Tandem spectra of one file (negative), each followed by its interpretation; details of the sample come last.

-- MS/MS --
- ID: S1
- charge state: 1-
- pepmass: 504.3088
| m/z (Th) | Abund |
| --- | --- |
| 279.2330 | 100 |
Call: Tentative formulas, best first: C25H47NO7P- (72% of fragment height). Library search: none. It comes off at 5.3 min. Energy setting: 30.

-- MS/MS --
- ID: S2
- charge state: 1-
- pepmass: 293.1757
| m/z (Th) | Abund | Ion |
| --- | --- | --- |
| 96.9598 | 12 |  |
| 192.1164 | 5 |  |
| 193.1596 | 27 | C13H21O- |
| 220.1466 | 37 | C14H20O2-• |
| 221.1546 | 100 | C14H21O2- |
| 233.0091 | 18 |  |
| 236.1053 | 76 | C13H16O4-• |
| 249.1866 | 12 | C16H25O2- |
| 293.1787 | 36 | C17H25O4- precursor |
Call: Likely CC(C)(C)C1=CC(O)(CCC(=O)O)C=C(C(C)(C)C)C1=O or a close isomer (C17H26O4, [M-H]-). Likely class: Prenol lipids. Estimated probability 0.82. It comes off at 5.9 min. Energy setting: 30.
Chance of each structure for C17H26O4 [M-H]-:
CC(C)(C)C1=CC(O)(CCC(=O)O)C=C(C(C)(C)C)C1=O (44%)
something else (56%)

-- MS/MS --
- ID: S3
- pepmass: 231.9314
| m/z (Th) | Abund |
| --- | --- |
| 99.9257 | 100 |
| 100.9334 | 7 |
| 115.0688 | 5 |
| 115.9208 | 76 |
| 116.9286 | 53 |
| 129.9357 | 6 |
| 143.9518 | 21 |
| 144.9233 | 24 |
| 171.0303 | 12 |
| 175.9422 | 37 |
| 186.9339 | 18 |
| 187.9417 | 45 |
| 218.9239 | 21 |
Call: Likely inorganic or metal-containing ion. Estimated probability 0.80. It comes off at 5.8 min. Energy setting: 30.

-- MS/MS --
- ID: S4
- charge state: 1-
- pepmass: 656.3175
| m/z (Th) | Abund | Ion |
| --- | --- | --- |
| 60.9601 | 8 |  |
| 62.9429 | 11 |  |
| 74.0847 | 9 |  |
| 112.9854 | 100 | C2H2NaO4- |
| 173.0813 | 10 | C8H13O4- |
| 219.0070 | 12 |  |
| 222.1602 | 10 |  |
| 241.8748 | 11 |  |
| 258.9599 | 12 |  |
| 293.0539 | 12 | C13H11NO7-• |
| 344.3834 | 11 |  |
| 364.3694 | 12 |  |
| 425.2164 | 11 | C20H34NaO8- |
Call: Ion formula probably C30H52NNaO11P-. This ion alone may not settle the call. Estimated probability 0.64. It comes off at 5.4 min. Energy setting: 30.

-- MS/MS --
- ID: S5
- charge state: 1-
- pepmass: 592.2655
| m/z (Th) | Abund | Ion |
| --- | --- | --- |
| 63.9533 | 7 |  |
| 73.8942 | 8 |  |
| 78.9590 | 100 | O3P- |
| 96.9694 | 18 | H2O4P- |
| 164.8796 | 9 |  |
| 270.9504 | 9 |  |
| 283.2431 | 13 | C21H31- |
| 327.2317 | 79 |  |
| 357.0884 | 50 |  |
| 358.0936 | 21 |  |
| 382.4013 | 9 |  |
| 524.2758 | 48 |  |
Call: A weak lead: LPE 22:6, C27H44NO7P, [M-H+HCOONa]-. This ion alone may not settle the call. Estimated probability 0.56. It comes off at 5.5 min. Energy setting: 30.

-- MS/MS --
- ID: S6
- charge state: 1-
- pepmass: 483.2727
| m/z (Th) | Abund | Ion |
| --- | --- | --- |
| 152.9959 | 8 | C3H6O5P- |
| 255.2330 | 100 | C16H31O2- |
| 483.2732 | 13 | C22H44O9P- precursor |
Call: A weak lead: LPG 16:0, C22H45O9P, [M-H]-. Estimated probability 0.66. It comes off at 5.6 min. Energy setting: 30.

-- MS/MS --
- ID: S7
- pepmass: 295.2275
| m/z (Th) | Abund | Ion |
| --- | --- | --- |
| 58.0609 | 4 |  |
| 132.0106 | 5 |  |
| 171.1028 | 26 | C9H15O3- |
| 195.1387 | 10 | C12H19O2- |
| 277.2171 | 62 | C18H29O2- |
| 295.2277 | 100 | C18H31O3- precursor |
Call: A weak lead: FA 18:2;O, C18H32O3, [M-H]-. Estimated probability 0.57. It comes off at 5.3 min. Energy setting: 30.

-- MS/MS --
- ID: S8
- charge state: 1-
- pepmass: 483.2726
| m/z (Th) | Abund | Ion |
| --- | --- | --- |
| 65.9925 | 6 |  |
| 152.9956 | 16 | C3H6O5P- |
| 154.9993 | 11 |  |
| 255.2337 | 76 | C16H31O2- |
| 256.2356 | 84 |  |
| 257.2394 | 100 |  |
Call: Probably LPG 16:0, C22H45O9P, as [M-H]-. Estimated probability 0.77. It comes off at 5.9 min. Energy setting: 30.

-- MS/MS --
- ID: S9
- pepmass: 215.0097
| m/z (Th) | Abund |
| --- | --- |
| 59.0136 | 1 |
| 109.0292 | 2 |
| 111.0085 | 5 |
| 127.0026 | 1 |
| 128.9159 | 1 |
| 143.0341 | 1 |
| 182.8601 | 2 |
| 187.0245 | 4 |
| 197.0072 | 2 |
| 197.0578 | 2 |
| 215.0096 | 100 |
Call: Ion formula probably C10H3N2O4-. It comes off at 5.3 min. Energy setting: 30.

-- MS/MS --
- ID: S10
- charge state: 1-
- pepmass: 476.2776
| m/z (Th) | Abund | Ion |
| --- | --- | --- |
| 279.2328 | 100 | C18H31O2- |
| 476.2816 | 6 | C23H43NO7P- precursor |
Call: Probably LPE 18:2, C23H44NO7P, as [M-H]-. Estimated probability 0.72. It comes off at 5.5 min. Energy setting: 30.

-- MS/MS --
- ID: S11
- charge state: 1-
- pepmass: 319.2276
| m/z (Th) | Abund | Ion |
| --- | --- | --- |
| 59.0133 | 15 | C2H3O2- |
| 165.1542 | 11 |  |
| 179.1071 | 40 | C11H15O2- |
| 257.2272 | 15 | C19H29- |
| 301.2172 | 27 | C20H29O2- |
| 319.2275 | 100 | C20H31O3- precursor |
Call: Probably FA 20:4;O, C20H32O3, as [M-H]-. Estimated probability 0.84. It comes off at 5.7 min. Energy setting: 30.

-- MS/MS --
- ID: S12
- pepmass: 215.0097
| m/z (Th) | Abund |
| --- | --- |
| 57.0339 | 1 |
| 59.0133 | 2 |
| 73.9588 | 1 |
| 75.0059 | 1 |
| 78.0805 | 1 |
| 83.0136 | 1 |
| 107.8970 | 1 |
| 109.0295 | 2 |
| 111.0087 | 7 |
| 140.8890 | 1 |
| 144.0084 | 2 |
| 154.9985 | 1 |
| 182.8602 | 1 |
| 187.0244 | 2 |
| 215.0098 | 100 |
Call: Ion formula probably C10H3N2O4-. It comes off at 5.5 min. Energy setting: 30.

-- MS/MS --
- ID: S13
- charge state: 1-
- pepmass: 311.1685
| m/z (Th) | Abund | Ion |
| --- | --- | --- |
| 174.9563 | 1 |  |
| 183.0114 | 7 | C8H7O3S- |
| 184.0192 | 1 | C8H8O3S-• |
| 311.1688 | 100 | C17H27O3S- precursor |
Call: Likely formula C17H28O3S ([M-H]-, ion C17H27O3S-). Estimated probability 0.77. It comes off at 5.7 min. Energy setting: 30.
Chance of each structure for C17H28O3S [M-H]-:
4-undecan-3-ylbenzenesulfonic acid, CCCCCCCCC(CC)c1ccc(S(=O)(=O)O)cc1 (26%)
4-undecylbenzenesulfonic acid, CCCCCCCCCCCc1ccc(S(=O)(=O)O)cc1 (9%)
C11-LAS, CCCCCCC(CCCC)c1ccc(S(=O)(=O)O)cc1 (6%)
something else (59%)

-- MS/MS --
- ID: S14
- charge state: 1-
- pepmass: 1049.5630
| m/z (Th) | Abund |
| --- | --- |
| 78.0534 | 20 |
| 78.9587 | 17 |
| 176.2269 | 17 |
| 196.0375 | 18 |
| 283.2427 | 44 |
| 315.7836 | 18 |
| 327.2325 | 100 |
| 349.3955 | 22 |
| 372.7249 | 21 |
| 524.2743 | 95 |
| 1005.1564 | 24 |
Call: Composition C54H87N2O14P2-; not identified further. This ion alone may not settle the call. Much of the strong signal is not assigned to this ion. It comes off at 5.4 min. Energy setting: 30.

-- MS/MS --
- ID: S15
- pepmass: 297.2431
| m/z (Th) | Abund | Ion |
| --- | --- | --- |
| 59.0134 | 86 | C2H3O2- |
| 82.8922 | 9 |  |
| 91.9191 | 7 |  |
| 183.0116 | 10 |  |
| 297.2430 | 100 | C18H33O3- precursor |
Call: Likely formula C18H34O3 ([M-H]-, ion C18H33O3-). Estimated probability 0.73. It comes off at 5.3 min. Energy setting: 30.

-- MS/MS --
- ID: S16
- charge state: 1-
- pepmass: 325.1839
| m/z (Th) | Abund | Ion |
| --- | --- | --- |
| 183.0117 | 6 | C8H7O3S- |
| 184.0198 | 2 | C8H8O3S-• |
| 216.0096 | 1 |  |
| 325.1843 | 100 | C18H29O3S- precursor |
Call: [M-H]- of C18H30O3S; a weak lead is 4-dodecan-2-ylbenzenesulfonic acid, CCCCCCCCCCC(C)c1ccc(S(=O)(=O)O)cc1 or something close to it. Likely class: Benzene and substituted derivatives. Estimated probability 0.51. It comes off at 5.4 min. Energy setting: 30.
Chance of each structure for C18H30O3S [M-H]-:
4-dodecan-3-ylbenzenesulfonic acid, CCCCCCCCCC(CC)c1ccc(S(=O)(=O)O)cc1 (10%)
4-dodecan-2-ylbenzenesulfonic acid, CCCCCCCCCCC(C)c1ccc(S(=O)(=O)O)cc1 (8%)
4-dodecan-5-ylbenzenesulfonic acid, CCCCCCCC(CCCC)c1ccc(S(=O)(=O)O)cc1 (4%)
4-dodecan-4-ylbenzenesulfonic acid, CCCCCCCCC(CCC)c1ccc(S(=O)(=O)O)cc1 (4%)
4-dodecan-6-ylbenzenesulfonic acid, CCCCCCC(CCCCC)c1ccc(S(=O)(=O)O)cc1 (3%)
something else (71%)

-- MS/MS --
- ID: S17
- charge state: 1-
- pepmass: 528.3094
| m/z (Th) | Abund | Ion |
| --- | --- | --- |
| 61.9880 | 26 |  |
| 93.8581 | 18 |  |
| 253.2181 | 35 | C16H29O2- |
| 303.2334 | 100 | C20H31O2- |
| 426.2120 | 23 |  |
Call: Ion formula probably C27H47NO7P-. This ion alone may not settle the call. Estimated probability 0.74. It comes off at 5.4 min. Energy setting: 30.

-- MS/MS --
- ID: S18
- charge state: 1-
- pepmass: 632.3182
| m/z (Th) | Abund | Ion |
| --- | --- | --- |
| 112.9856 | 100 | C2H2NaO4- |
| 279.2336 | 5 | C18H31O2- |
| 285.2748 | 5 |  |
| 444.6886 | 5 |  |
| 463.4294 | 4 |  |
Call: Ion formula probably C28H52NNaO11P-. This ion alone may not settle the call. Estimated probability 0.68. It comes off at 5.3 min. Energy setting: 30.

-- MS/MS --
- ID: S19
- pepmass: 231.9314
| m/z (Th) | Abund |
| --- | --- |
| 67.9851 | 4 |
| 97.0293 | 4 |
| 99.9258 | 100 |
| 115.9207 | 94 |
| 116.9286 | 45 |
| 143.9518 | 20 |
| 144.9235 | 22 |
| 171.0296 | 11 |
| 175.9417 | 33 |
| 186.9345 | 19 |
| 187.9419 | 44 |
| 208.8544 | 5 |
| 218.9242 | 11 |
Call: Likely inorganic or metal-containing ion. Estimated probability 0.80. It comes off at 5.4 min. Energy setting: 30.

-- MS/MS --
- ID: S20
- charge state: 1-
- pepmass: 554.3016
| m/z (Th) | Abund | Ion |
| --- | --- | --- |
| 279.2328 | 100 | C18H31O2- |
| 504.3102 | 19 |  |
Call: A weak lead: LPC 18:2, C26H50NO7P, [M+Cl]-. This scan alone may not settle the call. Estimated probability 0.66. It comes off at 5.3 min. Energy setting: 30.

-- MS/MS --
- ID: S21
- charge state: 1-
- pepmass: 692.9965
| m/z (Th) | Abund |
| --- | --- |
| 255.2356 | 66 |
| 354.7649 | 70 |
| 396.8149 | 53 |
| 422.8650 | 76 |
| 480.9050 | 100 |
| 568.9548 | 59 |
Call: Likely inorganic or metal-containing ion. Estimated probability 0.80. It comes off at 5.8 min. Energy setting: 30.

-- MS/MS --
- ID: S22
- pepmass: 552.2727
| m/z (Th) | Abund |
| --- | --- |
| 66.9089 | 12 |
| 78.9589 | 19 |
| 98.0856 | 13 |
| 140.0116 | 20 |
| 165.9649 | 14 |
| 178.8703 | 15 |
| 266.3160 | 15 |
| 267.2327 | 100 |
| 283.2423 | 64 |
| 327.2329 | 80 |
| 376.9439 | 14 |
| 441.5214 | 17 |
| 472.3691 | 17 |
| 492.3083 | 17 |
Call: Tentative formulas, best first: C28H43NO8P- (51% of fragment height). The first would be C28H44NO8P as [M-H]-. If C28H43NO8P-: main product ions: 327.2329 C22H31O2-, 283.2423 C21H31-, 267.2327 C17H31O2-, 140.0116 C2H7NO4P-, 78.9589 O3P-. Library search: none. It comes off at 5.6 min. Energy setting: 30.

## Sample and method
Instrument: Thermo Q Exactive Orbitrap
Run type: pooled QC
Method: negative mode
This injection: material: Heart; genotype: WT; chromatography: Reversed phase; Imtakt Cadenza CD-C18 (150 x 2.1mm, 3um); treatment: Control Diet
Title: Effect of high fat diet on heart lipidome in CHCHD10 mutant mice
